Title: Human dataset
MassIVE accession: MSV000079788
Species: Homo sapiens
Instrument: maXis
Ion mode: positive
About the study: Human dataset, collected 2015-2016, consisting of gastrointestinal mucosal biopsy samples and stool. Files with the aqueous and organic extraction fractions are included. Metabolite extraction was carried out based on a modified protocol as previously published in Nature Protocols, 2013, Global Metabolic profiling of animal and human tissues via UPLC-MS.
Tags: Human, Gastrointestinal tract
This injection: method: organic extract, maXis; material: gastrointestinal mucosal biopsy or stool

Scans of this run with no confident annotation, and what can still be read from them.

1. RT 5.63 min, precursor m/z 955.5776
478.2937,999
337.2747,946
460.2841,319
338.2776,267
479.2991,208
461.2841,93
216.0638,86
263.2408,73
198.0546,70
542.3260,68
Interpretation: Tentative composition C46H89N2O14P2+.

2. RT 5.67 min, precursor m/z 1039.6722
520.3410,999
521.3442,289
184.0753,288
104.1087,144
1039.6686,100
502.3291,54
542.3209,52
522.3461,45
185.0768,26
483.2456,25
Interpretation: Tentative composition C52H101N2O14P2+. Much of the strong signal is not assigned to this ion.

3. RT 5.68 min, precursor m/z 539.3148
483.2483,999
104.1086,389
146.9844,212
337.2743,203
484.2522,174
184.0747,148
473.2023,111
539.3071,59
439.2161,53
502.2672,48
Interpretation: Tentative composition C24H48N2O9P+. This ion alone may not settle the call.

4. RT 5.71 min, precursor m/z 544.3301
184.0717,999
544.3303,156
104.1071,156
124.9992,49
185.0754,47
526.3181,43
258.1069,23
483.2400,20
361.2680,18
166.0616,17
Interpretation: Tentative composition C28H49NO7P+. What was isolated is the M+2 isotope of that ion.

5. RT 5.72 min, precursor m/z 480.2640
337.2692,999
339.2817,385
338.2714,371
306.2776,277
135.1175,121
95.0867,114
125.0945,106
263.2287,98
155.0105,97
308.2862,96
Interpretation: Low-mass fragments fit 135.1175 C10H15+, 95.0867 C7H11+.

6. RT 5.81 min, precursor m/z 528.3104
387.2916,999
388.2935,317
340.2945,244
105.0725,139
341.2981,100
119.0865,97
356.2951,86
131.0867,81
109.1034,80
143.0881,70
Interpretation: Fragments: 387.2916 C25H39O3+, 356.2951 C24H38NO+, 131.0867 C10H11+, 119.0865 C9H11+. Tentative composition C27H47NO7P+. Likely class: Glycerophospholipids.

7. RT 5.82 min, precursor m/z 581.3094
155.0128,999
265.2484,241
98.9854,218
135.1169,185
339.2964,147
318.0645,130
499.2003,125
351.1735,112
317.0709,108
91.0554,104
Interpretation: Tentative composition C27H50O11P+. This scan alone may not settle the call.

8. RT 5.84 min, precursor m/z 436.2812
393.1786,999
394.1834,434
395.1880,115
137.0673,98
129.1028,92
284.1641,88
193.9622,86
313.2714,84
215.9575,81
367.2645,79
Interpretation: Tentative composition C21H43NO6P+. This scan alone may not settle the call. Much of the strong signal is not assigned to this ion.

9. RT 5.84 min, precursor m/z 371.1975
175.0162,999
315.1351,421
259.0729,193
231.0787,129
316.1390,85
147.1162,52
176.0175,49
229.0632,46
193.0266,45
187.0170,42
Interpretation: Assigned ions: 315.1351 C15H24O5P+, 259.0729 C11H16O5P+, 231.0787 C10H16O4P+, 229.0632 C10H14O4P+, 175.0162 C6H8O4P+, 147.1162 C11H15+. Ion C19H32O5P+, likely [M+H]+ of C19H31O5P; structure open.
Possible structures for C19H31O5P [M+H]+ (probability): CC1(CO)COP(=O)(Oc2ccc(C(C)(C)C)cc2C(C)(C)C)OC1 (in silico) (15%) | not listed (85%)

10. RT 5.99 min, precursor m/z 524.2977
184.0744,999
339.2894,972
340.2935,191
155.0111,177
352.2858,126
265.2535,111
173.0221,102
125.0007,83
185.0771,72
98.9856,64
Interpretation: Tentatively the lipid LPS 18:1 (C24H46NO9P, [M+H]+).

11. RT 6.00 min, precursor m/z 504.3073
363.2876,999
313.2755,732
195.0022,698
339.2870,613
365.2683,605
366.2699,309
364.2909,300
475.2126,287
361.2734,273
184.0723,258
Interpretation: Tentative composition C25H47NO7P+. This scan alone may not settle the call.

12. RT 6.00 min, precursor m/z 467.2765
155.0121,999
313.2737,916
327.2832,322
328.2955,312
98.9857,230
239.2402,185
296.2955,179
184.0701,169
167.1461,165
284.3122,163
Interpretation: Tentative composition C22H44O8P+. This scan alone may not settle the call.

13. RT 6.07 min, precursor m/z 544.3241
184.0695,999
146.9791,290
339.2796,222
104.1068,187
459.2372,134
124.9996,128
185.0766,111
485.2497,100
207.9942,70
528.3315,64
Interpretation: Mass differences fit C3H9N to 485.2497. Low-mass fragments fit 104.1068 C5H14NO+.

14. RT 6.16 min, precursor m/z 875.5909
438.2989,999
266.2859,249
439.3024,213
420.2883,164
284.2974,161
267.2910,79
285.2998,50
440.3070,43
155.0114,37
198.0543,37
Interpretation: Peaks explained: 284.2974 C18H38NO+, 266.2859 C18H36N+. Tentative composition C42H89N2O12P2+.

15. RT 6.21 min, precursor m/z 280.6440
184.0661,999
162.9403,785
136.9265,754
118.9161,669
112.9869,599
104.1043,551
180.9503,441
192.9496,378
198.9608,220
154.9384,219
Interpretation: Likely inorganic or metal-containing ion.

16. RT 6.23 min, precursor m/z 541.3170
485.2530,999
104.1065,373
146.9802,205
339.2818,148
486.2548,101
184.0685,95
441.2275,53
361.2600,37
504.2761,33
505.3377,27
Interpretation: Mass differences fit C4H8 to 485.2530. Low-mass fragments fit 104.1065 C5H14NO+.

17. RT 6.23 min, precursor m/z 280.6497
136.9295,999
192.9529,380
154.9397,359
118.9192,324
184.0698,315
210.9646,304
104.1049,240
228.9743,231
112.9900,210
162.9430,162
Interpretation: Likely inorganic or metal-containing ion. This scan alone may not settle the call.

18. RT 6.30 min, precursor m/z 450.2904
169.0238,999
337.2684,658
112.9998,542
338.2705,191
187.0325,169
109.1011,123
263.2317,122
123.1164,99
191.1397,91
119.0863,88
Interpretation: Low-mass fragments fit 169.0238 C6H5N2O4+, 119.0863 C9H11+.

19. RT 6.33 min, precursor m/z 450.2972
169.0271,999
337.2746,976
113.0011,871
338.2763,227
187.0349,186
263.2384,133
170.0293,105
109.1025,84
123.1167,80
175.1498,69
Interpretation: Tentative composition C22H45NO6P+. This ion alone may not settle the call.

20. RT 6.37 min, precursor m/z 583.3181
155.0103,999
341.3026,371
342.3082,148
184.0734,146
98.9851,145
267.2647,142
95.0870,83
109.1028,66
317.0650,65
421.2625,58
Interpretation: Low-mass fragments fit 109.1028 C8H13+, 95.0870 C7H11+.

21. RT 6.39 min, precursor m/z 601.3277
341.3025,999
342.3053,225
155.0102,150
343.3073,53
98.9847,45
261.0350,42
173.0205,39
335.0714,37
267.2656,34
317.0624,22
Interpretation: Composition C27H54O12P+; not identified further.

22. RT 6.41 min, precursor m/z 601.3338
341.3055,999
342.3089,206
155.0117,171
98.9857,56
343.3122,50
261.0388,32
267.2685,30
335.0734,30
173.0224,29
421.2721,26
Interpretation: Fragments: 341.3055 C21H41O3+, 155.0117 C3H8O5P+, 98.9857 H4O4P+. Tentatively the lipid LPI 18:0 (C27H53O12P, [M+H]+).

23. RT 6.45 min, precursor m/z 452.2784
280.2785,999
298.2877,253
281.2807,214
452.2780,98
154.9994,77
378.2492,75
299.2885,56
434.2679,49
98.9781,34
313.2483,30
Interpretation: Tentative composition C21H43NO7P+. This scan alone may not settle the call.

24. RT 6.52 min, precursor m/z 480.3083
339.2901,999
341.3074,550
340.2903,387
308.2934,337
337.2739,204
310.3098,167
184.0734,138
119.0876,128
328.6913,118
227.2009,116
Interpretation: Tentative composition C23H47NO7P+.

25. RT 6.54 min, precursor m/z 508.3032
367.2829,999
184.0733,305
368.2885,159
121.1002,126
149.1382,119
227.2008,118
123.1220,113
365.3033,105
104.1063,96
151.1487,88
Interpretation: Tentative composition C24H47NO8P+. Likely class: Glycerophospholipids.

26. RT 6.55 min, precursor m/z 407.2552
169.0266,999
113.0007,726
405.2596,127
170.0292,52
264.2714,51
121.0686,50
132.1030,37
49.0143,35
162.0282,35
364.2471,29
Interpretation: Ion C20H40O6P+, likely [M+H]+ of C20H39O6P; structure open. This scan alone may not settle the call.
Possible structures (probability): CCCCCCCCCCCCCCCC(=O)OCC1COP(=O)(OC)O1 as [M+H]+ (in silico) (11%) | CCCCCCCCCCCCCCCC(=O)OCC(O)COP(=O)(O)OC as [M+H-H2O]+ (6%) | not listed (83%)

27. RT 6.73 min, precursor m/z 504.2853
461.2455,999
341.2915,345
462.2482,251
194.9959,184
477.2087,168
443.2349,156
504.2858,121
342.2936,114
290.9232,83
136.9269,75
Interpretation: Candidate ion formulas, none certain: C21H48NO8P2+, score 0.13.

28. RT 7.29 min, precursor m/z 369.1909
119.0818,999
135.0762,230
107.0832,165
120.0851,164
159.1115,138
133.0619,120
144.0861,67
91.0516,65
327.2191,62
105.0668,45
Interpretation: Tentative composition C19H29O7+. May be an in-source fragment. Much of the strong signal is not assigned to this ion.

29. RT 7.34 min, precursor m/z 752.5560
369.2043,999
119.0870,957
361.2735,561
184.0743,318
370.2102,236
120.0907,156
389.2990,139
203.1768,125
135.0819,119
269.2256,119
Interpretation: Fragment formulas: 361.2735 C23H37O3+, 184.0743 C5H15NO4P+, 135.0819 C9H11O+, 119.0870 C9H11+. Tentative composition C43H79NO7P+.

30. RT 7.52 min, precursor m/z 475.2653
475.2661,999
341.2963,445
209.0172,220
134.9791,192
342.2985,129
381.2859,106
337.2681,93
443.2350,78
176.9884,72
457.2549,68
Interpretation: Mass differences fit H2O to 457.2549.

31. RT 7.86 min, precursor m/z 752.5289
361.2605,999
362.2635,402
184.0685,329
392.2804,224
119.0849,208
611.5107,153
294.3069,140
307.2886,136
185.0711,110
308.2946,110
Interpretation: Mass differences fit C2H8NO4P to 611.5107.

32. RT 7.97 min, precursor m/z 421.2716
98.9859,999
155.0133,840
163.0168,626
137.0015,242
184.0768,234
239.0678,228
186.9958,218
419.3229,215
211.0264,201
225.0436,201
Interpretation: Tentative composition C21H42O6P+.

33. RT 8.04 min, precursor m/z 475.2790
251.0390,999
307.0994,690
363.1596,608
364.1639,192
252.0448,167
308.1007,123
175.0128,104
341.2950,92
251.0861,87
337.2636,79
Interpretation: Tentative composition C22H45NaO7P+. This scan alone may not settle the call. Much of the strong signal is not assigned to this ion.

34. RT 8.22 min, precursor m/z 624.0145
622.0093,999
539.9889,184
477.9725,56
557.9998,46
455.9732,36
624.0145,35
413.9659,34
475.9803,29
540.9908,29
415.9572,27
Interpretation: Likely inorganic or metal-containing ion.
